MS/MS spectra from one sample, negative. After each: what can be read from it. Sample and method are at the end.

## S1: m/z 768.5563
61.004, 5 | 78.958, 10 | 168.042, 6 | 255.234, 49 <C16H31O2-> | 279.234, 16 <C18H31O2-> | 281.248, 7 | 302.243, 6 | 305.249, 100 <C20H33O2->
ID: [M-H]- of PE 38:3, C43H80NO8P. This scan alone may not settle the call. RT 602 s.

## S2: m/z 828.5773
61.004, 12 | 276.327, 7 | 279.233, 100 <C18H31O2-> | 281.248, 40 <C18H33O2-> | 302.237, 22 | 430.879, 7 | 436.085, 7 | 712.018, 12
ID: Probably PC 36:3, C44H82NO8P, as [M+HCOO]-. RT 595 s.

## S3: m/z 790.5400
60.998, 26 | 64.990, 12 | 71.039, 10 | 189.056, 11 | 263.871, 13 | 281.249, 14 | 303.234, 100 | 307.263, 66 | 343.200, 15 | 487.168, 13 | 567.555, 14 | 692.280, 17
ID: Composition C45H77NO8P-; not identified further. This scan alone may not settle the call. RT 603 s.

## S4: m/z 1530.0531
140.011, 7 | 196.038, 6 <C5H11NO5P-> | 255.233, 7 <C16H31O2-> | 259.243, 9 <C19H31-> | 281.249, 68 <C18H33O2-> | 303.233, 100 <C20H31O2-> | 329.249, 8 | 478.293, 8 | 764.525, 13
ID: [2M-H]- of PE 38:5, C43H76NO8P. This ion alone may not settle the call. RT 597 s.

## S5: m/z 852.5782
61.004, 21 | 281.250, 46 <C18H33O2-> | 302.187, 34 | 303.233, 100 <C20H31O2-> | 587.432, 12 | 711.828, 15
ID: Ion formula probably C47H83NO10P-. Likely class: Glycerophospholipids. RT 586 s.

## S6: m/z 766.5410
59.013, 5 | 61.004, 8 | 78.958, 8 | 168.043, 9 | 224.070, 5 <C7H15NO5P-> | 255.233, 75 <C16H31O2-> | 259.244, 9 <C19H31-> | 292.081, 4 | 303.233, 100 <C20H31O2-> | 371.889, 4 | 467.550, 4
ID: [M-H]- of C43H78NO8P; a weak lead is CCC=CCC=CCC=CCC=CCCCCCCC(=O)OCC(COP(=O)(O)OCCN(C)C)OC(=O)CCCCCCCCCCCCCCC or something close to it. Likely class: Glycerophospholipids. RT 579 s.
Candidates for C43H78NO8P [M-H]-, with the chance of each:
- 0.17 CCCCCC=CCC=CCC=CCC=CCCCC(=O)OC(COC(=O)CCCCCCCCCCCCCCC)COP(=O)(O)OCCN(C)C
- 0.06 CCC=CCC=CCC=CCC=CCCCCCCC(=O)OCC(COP(=O)(O)OCCN(C)C)OC(=O)CCCCCCCCCCCCCCC
- 0.77 other

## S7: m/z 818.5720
60.994, 16 <CHO3-> | 78.958, 16 | 168.042, 12 | 191.786, 8 | 230.750, 8 | 281.248, 9 | 302.195, 17 | 303.233, 100 <C20H31O2-> | 307.264, 78 <C20H35O2-> | 354.187, 7 <C25H24NO-> | 483.920, 7 | 632.683, 7 | 703.521, 8
ID: Ion formula probably C47H81NO8P-. Likely class: Glycerophospholipids. RT 589 s.
Candidates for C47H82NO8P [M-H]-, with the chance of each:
- 0.09 CCC=CCC=CCC=CCC=CCCCCCCC(=O)OC(COC(=O)CCCCCCCCCC=CCC=CCCCCC)COP(=O)(O)OCCN(C)C
- 0.07 CCCCCC=CCC=CCC=CCC=CCCCC(=O)OC(COC(=O)CCCCCCCCCC=CCC=CCCCCC)COP(=O)(O)OCCN(C)C
- 0.06 CCC=CCC=CCC=CCC=CCCCCCCC(=O)OCC(COP(=O)(O)OCCN(C)C)OC(=O)CCCCCCCCCC=CCC=CCCCCC
- 0.03 CCCCCC=CCC=CCC=CCC=CCCCC(=O)OCC(COP(=O)(O)OCCN(C)C)OC(=O)CCCCCCCCCC=CCC=CCCCCC
- 0.75 other

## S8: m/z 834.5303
61.004, 8 | 77.913, 5 | 78.958, 26 | 115.996, 4 | 132.867, 6 | 152.995, 54 | 283.265, 100 <C18H35O2-> | 327.233, 8 <C22H31O2-> | 419.258, 17 <C21H40O6P-> | 432.496, 5 | 538.276, 5 | 710.411, 6
ID: Ion formula probably C46H77NO10P-. Likely class: Glycerophospholipids. This ion alone may not settle the call. RT 597 s.

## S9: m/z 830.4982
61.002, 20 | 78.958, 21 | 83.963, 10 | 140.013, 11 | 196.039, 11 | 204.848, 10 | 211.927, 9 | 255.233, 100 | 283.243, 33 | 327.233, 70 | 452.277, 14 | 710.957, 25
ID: Ion formula probably C44H74NNaO10P-. This ion alone may not settle the call. RT 576 s.

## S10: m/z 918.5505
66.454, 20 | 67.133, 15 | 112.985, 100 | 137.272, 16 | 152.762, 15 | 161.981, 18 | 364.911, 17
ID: Composition C48H82NNaO12P-; not identified further. This ion alone may not settle the call. RT 576 s.

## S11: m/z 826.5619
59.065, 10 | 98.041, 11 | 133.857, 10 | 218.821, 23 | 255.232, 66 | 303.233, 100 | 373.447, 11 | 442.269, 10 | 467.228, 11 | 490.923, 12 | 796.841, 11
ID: Probably PC 36:4, C44H80NO8P, as [M+HCOO]-. RT 584 s.

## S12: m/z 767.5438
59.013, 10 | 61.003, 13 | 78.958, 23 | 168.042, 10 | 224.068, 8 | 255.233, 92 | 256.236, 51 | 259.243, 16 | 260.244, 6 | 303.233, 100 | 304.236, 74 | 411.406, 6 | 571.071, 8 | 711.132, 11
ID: [M-H]- of C43H78NO8P; a weak lead is CCC=CCC=CCC=CCCCCCCCC(=O)OC(COC(=O)CCCCCCCCCC=CCCCCCC)COP(=O)(O)OCCN(C)C or something close to it. Likely class: Glycerophospholipids. What was isolated is the M+1 isotope of that ion. RT 577 s.

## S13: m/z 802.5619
61.002, 12 | 61.005, 7 | 86.064, 6 | 181.998, 7 | 255.233, 41 <C16H31O2-> | 279.233, 100 <C18H31O2-> | 302.238, 22 | 710.393, 10
ID: Ion formula probably C43H81NO10P-. RT 594 s.

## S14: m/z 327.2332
59.013, 25 | 60.998, 5 | 107.085, 3 | 121.101, 4 | 133.101, 3 | 135.117, 4 | 163.149, 3 <C12H19- (C10H12O2 lost)> | 175.149, 3 <C13H19- (C9H12O2 lost)> | 177.165, 3 <C13H21- (C9H10O2 lost)> | 191.180, 3 | 229.197, 10 <C17H25- (C5H6O2 lost)> | 249.188, 4 <C16H25O2- (C6H6 lost)> | 283.243, 40 <C21H31- (CO2 lost)> | 327.233, 100 <precursor>
ID: Composition C22H31O2-; not identified further. Likely class: Fatty Acyls. This scan alone may not settle the call. RT 580 s.

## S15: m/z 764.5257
60.996, 16 | 60.999, 32 | 140.011, 17 | 281.249, 71 <C18H33O2-> | 302.192, 27 <C22H24N-> | 303.233, 100 <C20H31O2-> | 438.046, 14 | 738.470, 13
ID: Ion C43H75NO8P-, likely [M-H]- of C43H76NO8P; structure open. Likely class: Glycerophospholipids. This scan alone may not settle the call. RT 600 s.

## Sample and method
Organism: Mus musculus
Mass spectrometer: Thermo Q Exactive HF-X Orbitrap
Extract: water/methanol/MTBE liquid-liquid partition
Material: liver
Method: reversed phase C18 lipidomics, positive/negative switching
Strain: C57BL/6J
Genotype: wild type
Sample: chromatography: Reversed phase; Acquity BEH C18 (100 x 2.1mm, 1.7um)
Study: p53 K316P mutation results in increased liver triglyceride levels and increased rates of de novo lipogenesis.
